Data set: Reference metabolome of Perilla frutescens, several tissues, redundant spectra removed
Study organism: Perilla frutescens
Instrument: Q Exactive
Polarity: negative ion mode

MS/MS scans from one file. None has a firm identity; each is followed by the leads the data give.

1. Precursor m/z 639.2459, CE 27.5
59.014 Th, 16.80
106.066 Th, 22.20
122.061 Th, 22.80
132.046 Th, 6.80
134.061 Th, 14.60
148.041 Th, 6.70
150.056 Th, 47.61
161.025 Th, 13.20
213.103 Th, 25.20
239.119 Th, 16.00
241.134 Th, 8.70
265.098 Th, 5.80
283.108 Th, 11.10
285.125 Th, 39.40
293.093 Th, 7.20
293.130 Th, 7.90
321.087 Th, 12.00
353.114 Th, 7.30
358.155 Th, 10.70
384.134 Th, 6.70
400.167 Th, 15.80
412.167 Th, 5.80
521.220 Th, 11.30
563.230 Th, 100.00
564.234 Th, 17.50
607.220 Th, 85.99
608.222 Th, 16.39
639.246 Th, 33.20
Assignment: Precursor loses CH4O to 607.220. Fragments with one fitting formula: 150.056 C8H8NO2-, 134.061 C8H8NO-, 122.061 C7H8NO-, 106.066 C7H8N-, 59.014 C2H3O2-.

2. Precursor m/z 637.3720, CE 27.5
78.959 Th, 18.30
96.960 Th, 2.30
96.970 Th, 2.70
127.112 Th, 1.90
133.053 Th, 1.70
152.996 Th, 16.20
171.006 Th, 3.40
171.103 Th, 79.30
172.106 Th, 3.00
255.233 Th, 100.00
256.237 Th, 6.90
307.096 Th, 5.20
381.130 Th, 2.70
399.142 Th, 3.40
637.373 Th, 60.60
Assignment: Tentative composition C31H58O11P-.
Peaks:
- 637.373 = C31H58O11P- precursor
- 307.096 = C12H20O7P-
- 255.233 = C16H31O2-
- 171.103 = C9H15O3-
- 152.996 = C3H6O5P-
- 78.959 = O3P-

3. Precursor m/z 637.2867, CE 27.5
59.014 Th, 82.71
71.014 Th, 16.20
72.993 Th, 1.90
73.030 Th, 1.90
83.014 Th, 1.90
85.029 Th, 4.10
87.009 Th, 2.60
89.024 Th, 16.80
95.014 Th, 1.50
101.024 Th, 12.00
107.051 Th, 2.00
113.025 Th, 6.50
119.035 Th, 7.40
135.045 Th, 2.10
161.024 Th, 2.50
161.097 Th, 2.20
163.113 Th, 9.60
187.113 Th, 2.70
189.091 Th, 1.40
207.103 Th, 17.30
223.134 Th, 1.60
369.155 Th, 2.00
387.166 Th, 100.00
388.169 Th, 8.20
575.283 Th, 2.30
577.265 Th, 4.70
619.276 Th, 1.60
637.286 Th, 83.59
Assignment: Ion C32H45O13-, likely [M-H]- of C32H46O13; structure open. Confidence 0.80.
Peaks:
- 637.286 = C32H45O13- precursor
- 387.166 = C18H27O9-
- 207.103 = C12H15O3-
- 163.113 = C11H15O-
- 119.035 = C4H7O4-
- 113.025 = C5H5O3-
- 101.024 = C4H5O3-
- 89.024 = C3H5O3-
- 85.029 = C4H5O2-
- 71.014 = C3H3O2-
- 59.014 = C2H3O2-

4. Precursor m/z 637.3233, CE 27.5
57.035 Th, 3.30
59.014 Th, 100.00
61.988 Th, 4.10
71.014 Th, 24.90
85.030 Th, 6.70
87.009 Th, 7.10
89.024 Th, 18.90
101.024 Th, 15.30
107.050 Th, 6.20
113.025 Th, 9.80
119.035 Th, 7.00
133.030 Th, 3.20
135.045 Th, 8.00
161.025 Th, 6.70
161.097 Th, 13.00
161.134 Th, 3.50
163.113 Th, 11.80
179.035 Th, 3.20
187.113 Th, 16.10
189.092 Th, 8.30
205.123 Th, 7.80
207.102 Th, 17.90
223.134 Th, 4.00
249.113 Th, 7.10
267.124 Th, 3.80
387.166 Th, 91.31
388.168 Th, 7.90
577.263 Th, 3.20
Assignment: Tentative composition C33H49O12-. Confidence 0.85.
Peaks:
- 387.166 = C18H27O9-
- 249.113 = C14H17O4-
- 223.134 = C13H19O3-
- 207.102 = C12H15O3-
- 205.123 = C13H17O2-
- 189.092 = C12H13O2-
- 187.113 = C13H15O-
- 163.113 = C11H15O-
- 161.097 = C11H13O-
- 161.025 = C9H5O3-
- 135.045 = C8H7O2-
- 119.035 = C4H7O4-
- 113.025 = C5H5O3-
- 107.050 = C7H7O-
- 101.024 = C4H5O3-
- 89.024 = C3H5O3-
- 87.009 = C3H3O3-
- 85.030 = C4H5O2-
- 71.014 = C3H3O2-
- 59.014 = C2H3O2-

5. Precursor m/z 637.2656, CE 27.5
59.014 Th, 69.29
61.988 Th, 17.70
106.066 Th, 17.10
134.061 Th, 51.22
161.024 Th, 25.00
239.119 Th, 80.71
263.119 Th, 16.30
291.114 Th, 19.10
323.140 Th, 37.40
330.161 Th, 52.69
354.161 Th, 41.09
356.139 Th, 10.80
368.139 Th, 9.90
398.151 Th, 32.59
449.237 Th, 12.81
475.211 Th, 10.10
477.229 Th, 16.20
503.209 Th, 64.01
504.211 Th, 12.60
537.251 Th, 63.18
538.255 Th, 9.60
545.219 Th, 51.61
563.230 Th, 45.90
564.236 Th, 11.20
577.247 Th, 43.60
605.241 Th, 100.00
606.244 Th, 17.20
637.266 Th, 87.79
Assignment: Precursor loses CH4O to 605.241. Fragments with one fitting formula: 106.066 C7H8N-, 59.014 C2H3O2-.

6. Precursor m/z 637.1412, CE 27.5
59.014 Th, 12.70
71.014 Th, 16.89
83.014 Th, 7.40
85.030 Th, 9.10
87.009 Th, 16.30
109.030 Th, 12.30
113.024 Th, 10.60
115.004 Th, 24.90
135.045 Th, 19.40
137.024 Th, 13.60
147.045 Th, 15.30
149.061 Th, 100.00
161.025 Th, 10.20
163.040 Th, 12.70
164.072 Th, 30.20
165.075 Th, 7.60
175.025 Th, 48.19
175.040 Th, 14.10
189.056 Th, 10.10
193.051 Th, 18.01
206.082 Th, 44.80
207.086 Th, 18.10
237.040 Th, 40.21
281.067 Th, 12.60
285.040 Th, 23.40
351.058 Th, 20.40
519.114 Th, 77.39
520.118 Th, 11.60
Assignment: Ion C28H29O17-, likely [M-H]- of C28H30O17; structure open. Confidence 0.90.
Peaks:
- 519.114 = C24H23O13- (C4H6O4 lost)
- 351.058 = C12H15O12-
- 281.067 = C13H13O7-
- 237.040 = C11H9O6-
- 193.051 = C10H9O4-
- 189.056 = C11H9O3-
- 175.040 = C10H7O3-
- 175.025 = C6H7O6-
- 163.040 = C9H7O3-
- 161.025 = C9H5O3-
- 149.061 = C9H9O2-
- 147.045 = C9H7O2-
- 137.024 = C7H5O3-
- 135.045 = C8H7O2-
- 115.004 = C4H3O4-
- 113.024 = C5H5O3-
- 109.030 = C6H5O2-
- 87.009 = C3H3O3-
- 85.030 = C4H5O2-
- 83.014 = C4H3O2-
- 71.014 = C3H3O2-
- 59.014 = C2H3O2-

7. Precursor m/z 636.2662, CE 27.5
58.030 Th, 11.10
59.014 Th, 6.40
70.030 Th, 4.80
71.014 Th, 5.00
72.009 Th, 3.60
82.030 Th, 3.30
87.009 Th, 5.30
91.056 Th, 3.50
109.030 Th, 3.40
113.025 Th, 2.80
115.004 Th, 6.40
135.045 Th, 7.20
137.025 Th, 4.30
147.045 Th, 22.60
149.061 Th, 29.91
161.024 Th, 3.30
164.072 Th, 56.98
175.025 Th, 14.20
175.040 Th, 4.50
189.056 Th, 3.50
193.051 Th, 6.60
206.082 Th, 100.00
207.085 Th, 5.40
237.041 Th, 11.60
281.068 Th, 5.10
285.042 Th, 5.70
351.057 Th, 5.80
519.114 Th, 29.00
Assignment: Tentative formulas, best first: C31H42NO13- (score 0.79, explains 89%). Under C31H42NO13-: fragments: 351.057 C12H15O12-, 285.042 C15H9O6-, 281.068 C13H13O7-, 237.041 C11H9O6-, 206.082 C11H12NO3-, 193.051 C10H9O4-, 175.040 C10H7O3-, 175.025 C6H7O6-, 164.072 C9H10NO2-, 149.061 C9H9O2-, 147.045 C9H7O2-, 137.025 C7H5O3-, 135.045 C8H7O2-, 115.004 C4H3O4-, 87.009 C3H3O3-, 71.014 C3H3O2-, 70.030 C3H4NO-, 59.014 C2H3O2-, 58.030 C2H4NO-.

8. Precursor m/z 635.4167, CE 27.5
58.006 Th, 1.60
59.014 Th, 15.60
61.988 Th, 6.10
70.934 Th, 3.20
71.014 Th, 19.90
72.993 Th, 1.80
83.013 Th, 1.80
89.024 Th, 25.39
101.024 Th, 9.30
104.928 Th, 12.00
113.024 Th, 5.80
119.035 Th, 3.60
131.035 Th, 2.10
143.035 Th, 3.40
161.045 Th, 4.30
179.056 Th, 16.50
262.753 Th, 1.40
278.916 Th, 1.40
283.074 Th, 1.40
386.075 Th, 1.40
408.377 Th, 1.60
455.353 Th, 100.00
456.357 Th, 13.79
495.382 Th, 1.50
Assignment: Tentative composition C36H59O9-. Confidence 0.83.
Peaks:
- 455.353 = C30H47O3- (C6H12O6 lost)
- 179.056 = C6H11O6-
- 161.045 = C6H9O5-
- 113.024 = C5H5O3-
- 101.024 = C4H5O3-
- 89.024 = C3H5O3-
- 71.014 = C3H3O2-
- 59.014 = C2H3O2-

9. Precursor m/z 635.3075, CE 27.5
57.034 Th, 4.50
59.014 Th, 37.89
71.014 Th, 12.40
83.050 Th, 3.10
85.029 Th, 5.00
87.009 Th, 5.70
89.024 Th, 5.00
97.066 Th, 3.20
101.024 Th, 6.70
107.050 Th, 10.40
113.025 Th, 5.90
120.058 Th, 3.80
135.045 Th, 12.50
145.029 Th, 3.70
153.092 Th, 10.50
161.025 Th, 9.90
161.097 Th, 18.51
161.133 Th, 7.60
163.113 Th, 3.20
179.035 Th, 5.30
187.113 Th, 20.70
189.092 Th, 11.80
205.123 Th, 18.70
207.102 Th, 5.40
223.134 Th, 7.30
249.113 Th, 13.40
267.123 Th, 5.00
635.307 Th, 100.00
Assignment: Ion C33H47O12-, likely [M-H]- of C33H48O12; structure open. Confidence 0.76.
Peaks:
- 635.307 = C33H47O12- precursor
- 249.113 = C14H17O4-
- 223.134 = C13H19O3-
- 207.102 = C12H15O3-
- 205.123 = C13H17O2-
- 189.092 = C12H13O2-
- 187.113 = C13H15O-
- 179.035 = C9H7O4-
- 163.113 = C11H15O-
- 161.133 = C12H17-
- 161.097 = C11H13O-
- 161.025 = C9H5O3-
- 153.092 = C9H13O2-
- 145.029 = C9H5O2-
- 135.045 = C8H7O2-
- 120.058 = C8H8O-•
- 113.025 = C5H5O3-
- 107.050 = C7H7O-
- 101.024 = C4H5O3-
- 97.066 = C6H9O-
- 89.024 = C3H5O3-
- 87.009 = C3H3O3-
- 85.029 = C4H5O2-
- 83.050 = C5H7O-
- 71.014 = C3H3O2-
- 59.014 = C2H3O2-
- 57.034 = C3H5O-

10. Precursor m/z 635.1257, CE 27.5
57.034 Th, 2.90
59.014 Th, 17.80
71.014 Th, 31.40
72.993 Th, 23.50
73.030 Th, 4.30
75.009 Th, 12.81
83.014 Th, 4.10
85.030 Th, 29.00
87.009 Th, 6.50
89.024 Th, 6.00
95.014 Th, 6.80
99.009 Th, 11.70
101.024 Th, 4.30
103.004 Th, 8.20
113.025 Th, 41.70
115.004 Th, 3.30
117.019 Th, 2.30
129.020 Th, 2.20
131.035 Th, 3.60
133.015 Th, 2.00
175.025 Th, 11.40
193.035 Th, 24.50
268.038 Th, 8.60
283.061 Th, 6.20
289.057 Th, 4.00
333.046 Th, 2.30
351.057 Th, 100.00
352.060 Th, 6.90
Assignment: [M-H]- of C28H28O17; a weak lead is acacetin 7-glucuronosyl-(1->2)-glucuronide, COc1ccc(-c2cc(=O)c3c(O)cc(OC4OC(C(=O)O)C(O)C(O)C4OC4OC(C(=O)O)C(O)C(O)C4O)cc3o2)cc1 or something close to it. Confidence 0.51.
Peaks:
- 351.057 = C12H15O12-
- 289.057 = C11H13O9-
- 283.061 = C16H11O5-
- 193.035 = C6H9O7-
- 175.025 = C6H7O6-
- 113.025 = C5H5O3-
- 103.004 = C3H3O4-
- 101.024 = C4H5O3-
- 99.009 = C4H3O3-
- 95.014 = C5H3O2-
- 89.024 = C3H5O3-
- 87.009 = C3H3O3-
- 85.030 = C4H5O2-
- 83.014 = C4H3O2-
- 75.009 = C2H3O3-
- 73.030 = C3H5O2-
- 72.993 = C2HO3-
- 71.014 = C3H3O2-
- 59.014 = C2H3O2-
Candidates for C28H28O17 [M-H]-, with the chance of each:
- acacetin 7-glucuronosyl-(1->2)-glucuronide, COc1ccc(-c2cc(=O)c3c(O)cc(OC4OC(C(=O)O)C(O)C(O)C4OC4OC(C(=O)O)C(O)C(O)C4O)cc3o2)cc1, p=11%
- COc1ccc(-c2cc(=O)c3c(O)c(OC4OC(C(=O)O)C(O)C(O)C4OC4OC(C(=O)O)C(O)C(O)C4O)ccc3o2)cc1, p=3%
- other, p=86%

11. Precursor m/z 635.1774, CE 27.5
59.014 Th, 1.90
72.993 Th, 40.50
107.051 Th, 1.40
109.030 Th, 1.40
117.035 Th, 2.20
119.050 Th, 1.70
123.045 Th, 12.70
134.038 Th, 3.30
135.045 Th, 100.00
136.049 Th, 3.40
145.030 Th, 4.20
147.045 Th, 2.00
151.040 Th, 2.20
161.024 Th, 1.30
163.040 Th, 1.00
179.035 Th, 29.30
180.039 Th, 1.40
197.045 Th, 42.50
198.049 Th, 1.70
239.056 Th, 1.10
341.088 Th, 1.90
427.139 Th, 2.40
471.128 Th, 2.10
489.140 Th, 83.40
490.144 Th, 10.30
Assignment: Tentative composition C33H31O13-. Confidence 0.68.
Peaks:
- 489.140 = C24H25O11- (C9H6O2 lost)
- 197.045 = C9H9O5-
- 179.035 = C9H7O4-
- 145.030 = C9H5O2-
- 135.045 = C8H7O2-
- 123.045 = C7H7O2-
- 72.993 = C2HO3-

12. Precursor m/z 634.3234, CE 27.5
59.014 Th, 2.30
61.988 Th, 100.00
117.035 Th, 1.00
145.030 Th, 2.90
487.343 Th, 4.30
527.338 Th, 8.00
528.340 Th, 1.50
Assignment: Tentative formulas, best first: C33H48NO11- (score 0.87, explains 94%). Under C33H48NO11-: assigned ions: 527.338 C32H47O6-, 487.343 C30H47O5-.

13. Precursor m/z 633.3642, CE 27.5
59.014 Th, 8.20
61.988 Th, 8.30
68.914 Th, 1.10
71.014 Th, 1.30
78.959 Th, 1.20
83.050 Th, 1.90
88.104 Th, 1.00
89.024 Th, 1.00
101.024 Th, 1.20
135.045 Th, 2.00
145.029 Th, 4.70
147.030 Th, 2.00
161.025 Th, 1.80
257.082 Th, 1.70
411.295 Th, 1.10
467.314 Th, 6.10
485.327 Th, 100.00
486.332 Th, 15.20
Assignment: Ion C35H53O10-, likely [M-H]- of C35H54O10; structure open. Likely class: Prenol lipids. Confidence 0.71.
Peaks:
- 485.327 = C30H45O5- (C5H8O5 lost)
- 145.029 = C9H5O2-
- 59.014 = C2H3O2-

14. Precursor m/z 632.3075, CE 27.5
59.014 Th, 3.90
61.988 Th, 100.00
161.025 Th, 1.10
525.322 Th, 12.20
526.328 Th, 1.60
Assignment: Tentative formulas, best first: C33H46NO11- (score 0.77, explains 93%).

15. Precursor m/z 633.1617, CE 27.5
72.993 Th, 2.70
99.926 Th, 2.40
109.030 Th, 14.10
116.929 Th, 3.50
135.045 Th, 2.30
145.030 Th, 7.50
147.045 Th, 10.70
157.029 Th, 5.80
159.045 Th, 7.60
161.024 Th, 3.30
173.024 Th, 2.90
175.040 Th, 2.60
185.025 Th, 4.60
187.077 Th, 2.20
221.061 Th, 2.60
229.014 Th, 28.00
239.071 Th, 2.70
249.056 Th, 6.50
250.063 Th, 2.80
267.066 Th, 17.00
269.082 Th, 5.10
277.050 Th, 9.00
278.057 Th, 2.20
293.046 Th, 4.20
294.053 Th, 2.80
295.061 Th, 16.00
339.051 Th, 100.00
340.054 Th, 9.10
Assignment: The ion is C33H29O13-.

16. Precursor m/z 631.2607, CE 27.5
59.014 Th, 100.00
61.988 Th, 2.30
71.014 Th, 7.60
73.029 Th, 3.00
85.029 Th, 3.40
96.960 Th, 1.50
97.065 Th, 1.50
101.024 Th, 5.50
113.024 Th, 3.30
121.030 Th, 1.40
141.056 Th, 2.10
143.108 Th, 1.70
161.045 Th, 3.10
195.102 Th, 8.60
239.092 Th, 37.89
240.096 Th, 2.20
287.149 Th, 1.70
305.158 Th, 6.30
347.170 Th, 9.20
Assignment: Tentative composition C29H43O15-. Confidence 0.80.
Peaks:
- 239.092 = C12H15O5-
- 195.102 = C11H15O3-
- 101.024 = C4H5O3-
- 71.014 = C3H3O2-
- 59.014 = C2H3O2-

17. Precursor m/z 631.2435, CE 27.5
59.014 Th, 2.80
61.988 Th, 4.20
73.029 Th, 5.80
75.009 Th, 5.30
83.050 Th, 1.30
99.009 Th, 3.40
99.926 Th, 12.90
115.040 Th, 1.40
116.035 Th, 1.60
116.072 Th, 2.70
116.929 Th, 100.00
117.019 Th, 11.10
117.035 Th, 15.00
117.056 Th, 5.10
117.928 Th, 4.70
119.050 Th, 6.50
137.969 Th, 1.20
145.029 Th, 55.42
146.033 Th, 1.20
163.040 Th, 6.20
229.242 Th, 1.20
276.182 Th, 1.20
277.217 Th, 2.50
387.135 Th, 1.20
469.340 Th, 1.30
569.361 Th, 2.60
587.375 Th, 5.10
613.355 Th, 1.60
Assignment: Fragments with one fitting formula: 119.050 C8H7O-, 117.056 C5H9O3-, 117.019 C4H5O4-, 75.009 C2H3O3-, 73.029 C3H5O2-.

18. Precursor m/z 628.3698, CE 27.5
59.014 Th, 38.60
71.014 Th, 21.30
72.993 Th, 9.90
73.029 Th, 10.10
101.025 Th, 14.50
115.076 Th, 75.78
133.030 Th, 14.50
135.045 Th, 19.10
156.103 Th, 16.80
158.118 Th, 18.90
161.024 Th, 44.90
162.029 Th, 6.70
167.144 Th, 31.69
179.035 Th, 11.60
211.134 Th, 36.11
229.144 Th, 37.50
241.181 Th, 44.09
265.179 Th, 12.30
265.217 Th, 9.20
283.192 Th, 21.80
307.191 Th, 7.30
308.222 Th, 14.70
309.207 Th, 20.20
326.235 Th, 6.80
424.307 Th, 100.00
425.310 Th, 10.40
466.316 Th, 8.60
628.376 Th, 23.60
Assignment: Fragments with one fitting formula: 167.144 C11H19O-, 156.103 C8H14NO2-, 115.076 C6H11O2-, 101.025 C4H5O3-, 73.029 C3H5O2-, 72.993 C2HO3-, 71.014 C3H3O2-, 59.014 C2H3O2-.

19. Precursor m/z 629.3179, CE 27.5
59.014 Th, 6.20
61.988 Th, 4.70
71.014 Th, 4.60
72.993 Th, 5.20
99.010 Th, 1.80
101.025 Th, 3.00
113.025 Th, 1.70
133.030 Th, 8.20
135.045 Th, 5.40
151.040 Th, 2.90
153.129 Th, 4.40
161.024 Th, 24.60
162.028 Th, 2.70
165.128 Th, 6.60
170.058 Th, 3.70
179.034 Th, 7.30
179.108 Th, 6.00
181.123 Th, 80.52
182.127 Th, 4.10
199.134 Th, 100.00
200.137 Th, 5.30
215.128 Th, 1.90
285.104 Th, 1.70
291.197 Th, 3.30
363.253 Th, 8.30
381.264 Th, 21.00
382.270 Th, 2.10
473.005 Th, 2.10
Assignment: Tentative composition C31H49O13-. Confidence 0.83.
Peaks:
- 199.134 = C11H19O3-
- 181.123 = C11H17O2-
- 179.108 = C11H15O2-
- 165.128 = C11H17O-
- 161.024 = C9H5O3-
- 153.129 = C10H17O-
- 135.045 = C8H7O2-
- 133.030 = C8H5O2-
- 72.993 = C2HO3-
- 71.014 = C3H3O2-
- 59.014 = C2H3O2-
